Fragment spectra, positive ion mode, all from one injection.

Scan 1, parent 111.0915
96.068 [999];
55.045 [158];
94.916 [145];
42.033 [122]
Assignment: Best ion formula, uncertain: C6H11N2+. (p = 0.68). tR 3.0 min.
Fragment ions: 42.033 = C2H4N+ loss of C4H7N

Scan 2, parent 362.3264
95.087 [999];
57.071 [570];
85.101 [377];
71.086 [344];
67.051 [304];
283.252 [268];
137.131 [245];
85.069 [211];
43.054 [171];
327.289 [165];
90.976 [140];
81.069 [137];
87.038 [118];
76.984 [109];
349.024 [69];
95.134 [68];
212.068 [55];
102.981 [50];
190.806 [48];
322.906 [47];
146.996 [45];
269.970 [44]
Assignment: The ion is C20H44NO4+. A better scan would help confirm this. tR 3.1 min.

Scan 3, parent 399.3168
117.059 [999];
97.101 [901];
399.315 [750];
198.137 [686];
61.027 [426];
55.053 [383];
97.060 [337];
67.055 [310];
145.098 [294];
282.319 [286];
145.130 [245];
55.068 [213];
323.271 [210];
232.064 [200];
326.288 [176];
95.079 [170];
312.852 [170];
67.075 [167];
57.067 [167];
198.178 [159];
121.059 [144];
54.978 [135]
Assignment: Fragments with one fitting formula: 97.101 C7H13+, 61.027 C2H5O2+. tR 3.2 min.

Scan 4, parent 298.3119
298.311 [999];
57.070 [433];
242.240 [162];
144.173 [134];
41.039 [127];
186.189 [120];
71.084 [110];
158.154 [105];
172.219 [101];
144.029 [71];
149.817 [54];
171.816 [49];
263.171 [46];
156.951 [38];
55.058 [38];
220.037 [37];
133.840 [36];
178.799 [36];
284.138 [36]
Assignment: Fragments with one fitting formula: 158.154 C9H20NO+, 57.070 C4H9+, 41.039 C3H5+. tR 3.3 min.

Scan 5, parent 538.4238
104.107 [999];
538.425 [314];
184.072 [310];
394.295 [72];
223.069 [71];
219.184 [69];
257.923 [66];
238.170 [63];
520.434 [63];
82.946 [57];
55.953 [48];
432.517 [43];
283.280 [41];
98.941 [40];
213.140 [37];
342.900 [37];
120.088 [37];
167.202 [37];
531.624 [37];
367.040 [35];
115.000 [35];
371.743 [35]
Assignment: Ion C28H61NO6P+, likely [M+H]+ of C28H60NO6P; structure open. (p = 0.72). tR 3.3 min.
Fragment ions: 104.107 = C5H14NO+ | 184.072 = C5H15NO4P+ | 538.425 = C28H61NO6P+ precursor

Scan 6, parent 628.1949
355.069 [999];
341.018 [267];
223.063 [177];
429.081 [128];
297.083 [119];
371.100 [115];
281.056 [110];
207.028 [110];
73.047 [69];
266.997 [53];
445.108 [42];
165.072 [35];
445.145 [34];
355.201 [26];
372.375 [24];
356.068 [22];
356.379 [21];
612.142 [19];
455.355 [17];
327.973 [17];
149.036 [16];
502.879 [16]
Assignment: Reads as siloxane background ion. (p = 0.95). tR 3.3 min.

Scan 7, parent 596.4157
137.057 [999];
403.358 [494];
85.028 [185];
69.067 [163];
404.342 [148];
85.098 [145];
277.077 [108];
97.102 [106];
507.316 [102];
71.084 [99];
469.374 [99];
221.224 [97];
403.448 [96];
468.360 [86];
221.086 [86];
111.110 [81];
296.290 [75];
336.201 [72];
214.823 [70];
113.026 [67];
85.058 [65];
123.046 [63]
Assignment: Best ion formula, uncertain: C33H58NO8+. A better scan would help confirm this. Some main peaks are unassigned, so the spectrum may be mixed. tR 3.3 min.

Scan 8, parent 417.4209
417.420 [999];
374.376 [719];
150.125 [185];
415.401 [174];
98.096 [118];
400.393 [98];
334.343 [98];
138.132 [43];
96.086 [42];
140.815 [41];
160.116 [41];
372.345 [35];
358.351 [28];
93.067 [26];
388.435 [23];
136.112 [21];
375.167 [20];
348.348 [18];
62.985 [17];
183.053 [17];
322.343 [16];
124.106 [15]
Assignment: Best ion formula, uncertain: C28H53N2+. (p = 0.63). tR 3.4 min.
Fragment ions: 98.096 = C6H12N+ | 374.376 = C26H48N+ loss of C2H5N | 400.393 = C28H50N+ loss of NH3 | 417.420 = C28H53N2+ precursor

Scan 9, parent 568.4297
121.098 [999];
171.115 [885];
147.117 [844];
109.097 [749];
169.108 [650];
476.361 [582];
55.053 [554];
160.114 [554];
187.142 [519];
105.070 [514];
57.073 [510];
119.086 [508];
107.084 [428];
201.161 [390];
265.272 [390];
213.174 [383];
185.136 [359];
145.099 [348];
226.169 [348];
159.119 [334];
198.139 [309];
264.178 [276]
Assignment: Fragments with one fitting formula: 147.117 C11H15+, 105.070 C8H9+. tR 3.4 min.

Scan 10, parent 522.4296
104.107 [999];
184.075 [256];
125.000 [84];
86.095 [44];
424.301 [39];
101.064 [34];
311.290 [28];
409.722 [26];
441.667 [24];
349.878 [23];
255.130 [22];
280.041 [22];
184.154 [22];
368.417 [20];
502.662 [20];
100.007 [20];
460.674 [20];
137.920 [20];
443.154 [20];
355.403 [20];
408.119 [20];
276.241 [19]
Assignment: Ranked ion formulas (unconfirmed): C28H61NO5P+ (score 0.25, explains 47%). Fragments with one fitting formula: 104.107 C5H14NO+. Possible markers: 104.107 (choline). tR 3.4 min.

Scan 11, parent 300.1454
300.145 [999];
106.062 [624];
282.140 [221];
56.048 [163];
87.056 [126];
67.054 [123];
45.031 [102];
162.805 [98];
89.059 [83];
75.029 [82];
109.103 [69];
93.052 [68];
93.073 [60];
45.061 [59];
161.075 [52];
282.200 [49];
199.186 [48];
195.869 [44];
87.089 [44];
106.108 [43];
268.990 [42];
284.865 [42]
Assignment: Fragments with one fitting formula: 89.059 C4H9O2+, 87.056 C3H7N2O+, 67.054 C5H7+. tR 3.4 min.

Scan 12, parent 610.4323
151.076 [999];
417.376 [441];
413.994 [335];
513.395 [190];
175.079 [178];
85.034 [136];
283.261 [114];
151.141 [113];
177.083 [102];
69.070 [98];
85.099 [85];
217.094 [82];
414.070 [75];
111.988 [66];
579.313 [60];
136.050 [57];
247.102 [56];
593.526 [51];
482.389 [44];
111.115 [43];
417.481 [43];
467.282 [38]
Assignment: Best ion formula, uncertain: C34H60NO8+. tR 3.5 min.

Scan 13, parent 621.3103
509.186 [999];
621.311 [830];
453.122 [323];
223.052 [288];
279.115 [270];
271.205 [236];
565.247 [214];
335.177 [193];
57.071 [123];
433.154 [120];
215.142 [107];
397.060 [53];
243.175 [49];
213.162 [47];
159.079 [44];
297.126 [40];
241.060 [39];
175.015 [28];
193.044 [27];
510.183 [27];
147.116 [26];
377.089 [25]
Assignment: Ion C33H51O7P2+, likely [M+H]+ of C33H50O7P2; structure open. (p = 0.96). tR 3.6 min.
Fragment ions: 159.079 = C11H11O+ | 215.142 = C15H19O+ | 271.205 = C19H27O+ | 279.115 = C22H15+ | 397.060 = C17H19O7P2+ | 433.154 = C19H31O7P2+ | 453.122 = C21H27O7P2+ | 565.247 = C29H43O7P2+ loss of C4H8 | 621.311 = C33H51O7P2+ precursor
Candidates for C33H50O7P2 [M+H]+, with the chance of each: CC(C)(C)c1ccc(OP2OCC3(CO2)COP(=O)(Oc2ccc(C(C)(C)C)cc2C(C)(C)C)OC3)c(C(C)(C)C)c1 0.30 | CC(C)(C)c1ccc(OP2(=O)OCC3(CO2)COP(=O)(c2ccc(C(C)(C)C)cc2C(C)(C)C)OC3)c(C(C)(C)C)c1 (in silico) 0.04 | not listed 0.66

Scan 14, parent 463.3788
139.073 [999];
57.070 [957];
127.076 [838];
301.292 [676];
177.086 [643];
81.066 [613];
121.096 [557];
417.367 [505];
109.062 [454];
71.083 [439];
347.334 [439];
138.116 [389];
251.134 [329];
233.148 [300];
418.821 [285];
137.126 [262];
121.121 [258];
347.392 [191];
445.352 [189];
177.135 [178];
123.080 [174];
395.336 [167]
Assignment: Fragments with one fitting formula: 123.080 C8H11O+, 121.096 C4H13N2O2+, 57.070 C4H9+. tR 3.7 min.

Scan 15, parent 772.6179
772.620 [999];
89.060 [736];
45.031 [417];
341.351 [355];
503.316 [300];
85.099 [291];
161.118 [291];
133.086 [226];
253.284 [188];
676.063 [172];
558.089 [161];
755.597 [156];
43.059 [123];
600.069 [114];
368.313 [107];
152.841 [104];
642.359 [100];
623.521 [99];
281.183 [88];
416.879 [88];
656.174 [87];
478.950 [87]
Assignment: Fragments with one fitting formula: 133.086 C6H13O3+, 89.060 C4H9O2+. Possible markers: 133.086 (polyethylene glycol unit), 89.060 (polyethylene glycol unit). tR 3.7 min.

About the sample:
Organism or sample type: Canis lupus familiaris
Material: ileum contents (pooled)
Method: LC-QTOF CSH column, positive mode, MS/MS
Study: Metabolomics Workbench ST000328 - GNPS - Primary metabolites at different points along dog gastrointestinal tract (CSH chromatography)
Keywords: Metabolomics Workbench, ST000328, Metabolomics
